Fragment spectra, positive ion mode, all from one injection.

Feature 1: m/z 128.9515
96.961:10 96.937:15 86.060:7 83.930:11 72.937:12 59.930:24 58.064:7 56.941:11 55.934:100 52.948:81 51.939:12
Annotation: Likely inorganic or metal-containing ion. (p = 0.80).

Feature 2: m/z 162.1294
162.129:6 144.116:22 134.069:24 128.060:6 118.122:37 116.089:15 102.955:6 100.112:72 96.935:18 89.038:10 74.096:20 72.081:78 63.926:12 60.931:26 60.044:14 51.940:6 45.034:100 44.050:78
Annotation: Small ions: 100.112 C6H14N+, 74.096 C4H12N+, 72.081 C4H10N+, 44.050 C2H6N+.

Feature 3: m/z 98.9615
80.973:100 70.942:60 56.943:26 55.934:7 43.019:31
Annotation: Likely inorganic or metal-containing ion. (p = 0.80).

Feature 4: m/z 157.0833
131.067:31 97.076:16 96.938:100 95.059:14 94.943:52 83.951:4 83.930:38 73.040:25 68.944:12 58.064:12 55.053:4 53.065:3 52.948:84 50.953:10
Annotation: Likely inorganic or metal-containing ion. (p = 0.80).

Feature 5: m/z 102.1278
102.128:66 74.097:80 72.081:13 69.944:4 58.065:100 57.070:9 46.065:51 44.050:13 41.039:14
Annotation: [M+H]+ of C6H15N, probably Triethylamine, CCN(CC)CC. (p = 0.80).
Chance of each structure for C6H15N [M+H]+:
- Triethylamine, CCN(CC)CC 80%
- other 20%
Assigned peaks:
- 41.039 = C3H5+ loss of C3H11N
- 44.050 = C2H6N+ loss of C4H10
- 46.065 = C2H8N+ loss of C4H8
- 57.070 = C4H9+ loss of C2H7N
- 58.065 = C3H8N+ loss of C3H8
- 72.081 = C4H10N+ loss of C2H6
- 74.097 = C4H12N+ loss of C2H4
- 102.128 = C6H16N+ (precursor)

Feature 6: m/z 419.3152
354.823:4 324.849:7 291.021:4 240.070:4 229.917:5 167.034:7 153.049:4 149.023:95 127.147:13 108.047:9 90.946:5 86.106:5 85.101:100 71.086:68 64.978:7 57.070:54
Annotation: Tentative formulas, best first: C26H43O4+ (61% of fragment height). Top candidate: [M+H]+ of C26H42O4. Under C26H43O4+: peaks explained: 167.034 C8H7O4+, 149.023 C8H5O3+, 127.147 C9H19+, 85.101 C6H13+, 71.086 C5H11+, 57.070 C4H9+. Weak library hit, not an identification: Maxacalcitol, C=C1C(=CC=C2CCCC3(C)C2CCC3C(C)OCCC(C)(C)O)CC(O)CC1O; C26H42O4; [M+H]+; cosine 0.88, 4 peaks.

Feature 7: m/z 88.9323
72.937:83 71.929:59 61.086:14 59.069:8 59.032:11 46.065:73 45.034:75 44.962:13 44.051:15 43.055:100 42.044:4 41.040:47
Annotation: Probably not a sample metabolite as such: iron adduct ion, FeHO2+. (p = 0.97).

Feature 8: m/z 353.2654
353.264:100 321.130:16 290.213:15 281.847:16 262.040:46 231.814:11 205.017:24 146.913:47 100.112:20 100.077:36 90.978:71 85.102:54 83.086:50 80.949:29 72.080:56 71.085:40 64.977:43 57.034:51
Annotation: Small ions: 100.112 C6H14N+, 83.086 C6H11+, 72.080 C4H10N+, 71.085 C5H11+, 57.034 C3H5O+.

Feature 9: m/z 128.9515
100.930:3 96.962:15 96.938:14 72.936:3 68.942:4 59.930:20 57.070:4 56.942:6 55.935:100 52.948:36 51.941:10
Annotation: Likely inorganic or metal-containing ion. (p = 0.80).

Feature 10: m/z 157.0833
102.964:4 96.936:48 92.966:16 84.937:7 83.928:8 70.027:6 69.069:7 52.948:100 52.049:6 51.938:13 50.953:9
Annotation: Likely inorganic or metal-containing ion. (p = 0.80).

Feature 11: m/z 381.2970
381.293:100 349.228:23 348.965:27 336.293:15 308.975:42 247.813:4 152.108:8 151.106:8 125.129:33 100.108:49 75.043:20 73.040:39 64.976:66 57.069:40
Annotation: Small ions: 75.043 C3H7O2+, 73.040 C2H5N2O+, 57.069 C4H9+.

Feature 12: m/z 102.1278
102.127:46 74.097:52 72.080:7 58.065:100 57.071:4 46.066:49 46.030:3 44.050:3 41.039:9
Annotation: [M+H]+ of C6H15N, probably Triethylamine, CCN(CC)CC. (p = 0.80).
Chance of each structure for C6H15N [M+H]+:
- Triethylamine, CCN(CC)CC 80%
- other 20%
Assigned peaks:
- 41.039 = C3H5+ loss of C3H11N
- 46.066 = C2H8N+ loss of C4H8
- 58.065 = C3H8N+ loss of C3H8
- 72.080 = C4H10N+ loss of C2H6
- 74.097 = C4H12N+ loss of C2H4
- 102.127 = C6H16N+ (precursor)

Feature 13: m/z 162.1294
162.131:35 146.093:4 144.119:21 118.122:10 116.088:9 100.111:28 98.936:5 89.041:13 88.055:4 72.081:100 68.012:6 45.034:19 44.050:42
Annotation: Losses from the precursor: H2O to 144.119. Small ions: 100.111 C6H14N+, 44.050 C2H6N+.

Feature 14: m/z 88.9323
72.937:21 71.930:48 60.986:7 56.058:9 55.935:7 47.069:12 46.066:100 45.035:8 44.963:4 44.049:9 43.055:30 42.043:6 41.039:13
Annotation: Probably not a sample metabolite as such: iron adduct ion, FeHO2+. (p = 0.97).

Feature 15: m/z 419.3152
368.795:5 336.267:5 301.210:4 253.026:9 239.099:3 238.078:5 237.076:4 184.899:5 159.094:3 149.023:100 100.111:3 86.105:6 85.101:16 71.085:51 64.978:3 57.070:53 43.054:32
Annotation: Tentatively Diisononyl phthalate, CC(C)CCCCCCOC(=O)c1ccccc1C(=O)OCCCCCCC(C)C or a related isomer (C26H42O4, [M+H]+). Likely class: Benzene and substituted derivatives. (p = 0.69).
Chance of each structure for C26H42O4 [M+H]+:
- Diisononyl phthalate, CC(C)CCCCCCOC(=O)c1ccccc1C(=O)OCCCCCCC(C)C 69%
- Bis(3,5,5-trimethylhexyl) phthalate, CC(CCOC(=O)c1ccccc1C(=O)OCCC(C)CC(C)(C)C)CC(C)(C)C 8%
- other 23%
Assigned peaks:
- 43.054 = C3H7+
- 57.070 = C4H9+
- 71.085 = C5H11+
- 85.101 = C6H13+
- 149.023 = C8H5O3+

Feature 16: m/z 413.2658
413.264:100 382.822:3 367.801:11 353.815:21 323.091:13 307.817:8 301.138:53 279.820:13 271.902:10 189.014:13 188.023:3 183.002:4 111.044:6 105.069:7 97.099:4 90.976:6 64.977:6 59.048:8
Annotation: Tentatively Dioctyl Phthalate, CCCCCCCCOC(=O)c1ccccc1C(=O)OCCCCCCCC or a related isomer (C24H38O4, [M+Na]+).

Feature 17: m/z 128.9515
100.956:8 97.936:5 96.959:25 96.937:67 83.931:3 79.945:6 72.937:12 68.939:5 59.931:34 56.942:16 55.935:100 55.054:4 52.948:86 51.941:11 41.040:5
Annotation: Likely inorganic or metal-containing ion. (p = 0.80).

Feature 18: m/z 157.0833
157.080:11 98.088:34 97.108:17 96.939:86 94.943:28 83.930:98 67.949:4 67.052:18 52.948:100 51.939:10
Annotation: Likely inorganic or metal-containing ion. (p = 0.80).

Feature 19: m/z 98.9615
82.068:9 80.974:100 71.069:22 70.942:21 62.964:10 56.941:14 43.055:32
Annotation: Likely inorganic or metal-containing ion. (p = 0.80).

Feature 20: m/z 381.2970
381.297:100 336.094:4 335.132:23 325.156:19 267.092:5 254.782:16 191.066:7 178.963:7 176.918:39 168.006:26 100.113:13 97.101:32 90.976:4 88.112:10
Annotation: Small ions: 97.101 C7H13+, 88.112 C5H14N+.

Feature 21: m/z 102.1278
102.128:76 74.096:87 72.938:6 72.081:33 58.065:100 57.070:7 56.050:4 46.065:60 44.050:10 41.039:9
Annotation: [M+H]+ of C6H15N, probably Triethylamine, CCN(CC)CC. (p = 0.80).
Chance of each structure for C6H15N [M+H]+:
- Triethylamine, CCN(CC)CC 80%
- other 20%
Assigned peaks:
- 41.039 = C3H5+ loss of C3H11N
- 44.050 = C2H6N+ loss of C4H10
- 46.065 = C2H8N+ loss of C4H8
- 57.070 = C4H9+ loss of C2H7N
- 58.065 = C3H8N+ loss of C3H8
- 72.081 = C4H10N+ loss of C2H6
- 74.096 = C4H12N+ loss of C2H4
- 102.128 = C6H16N+ (precursor)

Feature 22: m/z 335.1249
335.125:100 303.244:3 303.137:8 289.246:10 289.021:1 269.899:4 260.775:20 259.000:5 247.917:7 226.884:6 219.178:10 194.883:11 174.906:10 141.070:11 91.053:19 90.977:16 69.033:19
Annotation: Ion formula probably C19H20NaO4+.

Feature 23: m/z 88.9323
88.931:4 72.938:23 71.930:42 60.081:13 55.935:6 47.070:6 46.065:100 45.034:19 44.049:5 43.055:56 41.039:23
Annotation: Probably not a sample metabolite as such: iron adduct ion, FeHO2+. (p = 0.97).

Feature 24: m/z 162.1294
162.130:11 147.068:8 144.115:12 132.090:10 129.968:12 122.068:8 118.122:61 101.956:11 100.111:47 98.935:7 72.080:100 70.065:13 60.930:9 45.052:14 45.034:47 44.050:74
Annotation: Small ions: 100.111 C6H14N+, 72.080 C4H10N+, 70.065 C4H8N+, 44.050 C2H6N+.

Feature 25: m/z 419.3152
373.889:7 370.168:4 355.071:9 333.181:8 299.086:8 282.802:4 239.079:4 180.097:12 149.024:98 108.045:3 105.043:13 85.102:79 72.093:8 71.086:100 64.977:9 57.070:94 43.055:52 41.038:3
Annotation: Ion formula probably C26H43O4+. This spectrum alone may not be enough to confirm it. (p = 0.63).
Assigned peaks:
- 57.070 = C4H9+
- 71.086 = C5H11+
- 85.102 = C6H13+
- 149.024 = C8H5O3+

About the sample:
Organism: Homo sapiens
Mass spectrometer: 6545 Q-TOF LC/MS
Study: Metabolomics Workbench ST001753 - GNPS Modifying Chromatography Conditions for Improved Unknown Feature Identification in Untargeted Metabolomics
